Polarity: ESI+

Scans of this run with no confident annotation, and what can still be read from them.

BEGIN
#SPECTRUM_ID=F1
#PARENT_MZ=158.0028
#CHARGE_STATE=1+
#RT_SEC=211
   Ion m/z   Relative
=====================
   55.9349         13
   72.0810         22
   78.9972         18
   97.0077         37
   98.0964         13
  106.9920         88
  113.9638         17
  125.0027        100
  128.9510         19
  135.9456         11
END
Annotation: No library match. No formula scored well.

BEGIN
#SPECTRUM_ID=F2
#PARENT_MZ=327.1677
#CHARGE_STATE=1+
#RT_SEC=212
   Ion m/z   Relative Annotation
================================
   99.0805          2  C6H11O+
  123.0805          3  C8H11O+
  147.0657          3
  184.0738          3 C10H11NNaO+
  202.0843         42 C10H13NNaO2+
  203.0869          4
  205.0498          6
  273.1847          3
  291.1956          7
  327.1678        100 C17H24N2NaO3+ (precursor)
END
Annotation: Tentative composition C17H24N2NaO3+. This ion alone may not settle the call. (p = 0.86)

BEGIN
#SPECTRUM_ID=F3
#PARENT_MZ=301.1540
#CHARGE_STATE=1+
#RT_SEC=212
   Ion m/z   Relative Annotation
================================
  124.0759         15 C7H10NO+
  180.1021        100 C10H14NO2+
  199.1485         12  C15H19+
  239.1794         22
  257.1292         12 C15H17N2O2+ (loss of C2H4O)
  257.1899         38
  283.1437         15 C17H19N2O2+ (loss of H2O)
  285.1236         20 C16H17N2O3+ (loss of CH4)
  285.1846         20
  301.1545         67 C17H21N2O3+ (precursor)
END
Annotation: Tentative composition C17H21N2O3+. This scan alone may not settle the call. (p = 0.87).
Structure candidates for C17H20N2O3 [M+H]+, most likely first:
- 0.06 COc1cc2c(cc1OC)C1=CC(=O)N3CCCC3N1CC2
- 0.04 2-(3,4-dimethoxyanilino)-N-phenylpropanamide, COc1ccc(NC(C)C(=O)Nc2ccccc2)cc1OC
- 0.03 C=CC1=C(C)C(=O)NC1=Cc1[nH]c(C)c(CCC(=O)O)c1C
- 0.87 something else

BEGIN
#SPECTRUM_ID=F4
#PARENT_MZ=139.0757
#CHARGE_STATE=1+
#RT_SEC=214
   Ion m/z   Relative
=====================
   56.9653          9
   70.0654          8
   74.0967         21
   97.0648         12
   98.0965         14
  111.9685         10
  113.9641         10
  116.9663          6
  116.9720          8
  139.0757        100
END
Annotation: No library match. No formula scored well. Mass differences fit C2H2O to 97.0648. Small ions: 97.0648 C6H9O+, 74.0967 C4H12N+, 70.0654 C4H8N+.

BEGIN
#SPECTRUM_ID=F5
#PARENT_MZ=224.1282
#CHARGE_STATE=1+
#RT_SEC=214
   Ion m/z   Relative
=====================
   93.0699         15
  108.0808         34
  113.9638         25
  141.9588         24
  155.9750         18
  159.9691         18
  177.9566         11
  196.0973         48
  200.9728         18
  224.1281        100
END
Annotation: Tentative composition C12H18NO3+.

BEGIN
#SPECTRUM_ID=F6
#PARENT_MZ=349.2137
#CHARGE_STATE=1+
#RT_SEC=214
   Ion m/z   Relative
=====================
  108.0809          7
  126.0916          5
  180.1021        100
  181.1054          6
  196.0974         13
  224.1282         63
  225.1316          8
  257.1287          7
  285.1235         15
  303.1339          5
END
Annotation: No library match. No formula scored well. Small ions: 126.0916 C7H12NO+, 108.0809 C7H10N+.

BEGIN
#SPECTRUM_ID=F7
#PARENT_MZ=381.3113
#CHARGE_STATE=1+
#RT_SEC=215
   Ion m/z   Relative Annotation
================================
   72.0811        100  C4H10N+
   89.1074         44 C4H13N2+
   91.8894          9
   95.0855         12   C7H11+
  258.1126         15
  259.1204         39
  338.1297         10
  346.2737         13 C22H36NO2+ (loss of H2O + NH3)
  363.3004         28 C22H39N2O2+ (loss of H2O)
  381.3098         10 C22H41N2O3+ (precursor)
END
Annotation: Likely formula C22H40N2O3 ([M+H]+, ion C22H41N2O3+). (p = 0.79)

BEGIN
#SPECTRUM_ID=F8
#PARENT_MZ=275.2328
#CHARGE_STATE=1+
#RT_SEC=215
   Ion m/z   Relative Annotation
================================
   93.0699         10    C7H9+
   95.0855         11   C7H11+
  119.0859          8   C9H11+
  149.1327         10  C11H17+
  157.0499         12
  194.1535          8 C12H20NO+ (loss of C2H11NO2)
  212.1648        100 C12H22NO2+ (loss of C2H9NO)
  213.0909          8
  213.1681         11
  257.1286          8
END
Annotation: Tentative composition C14H31N2O3+. This scan alone may not settle the call. (p = 0.83)
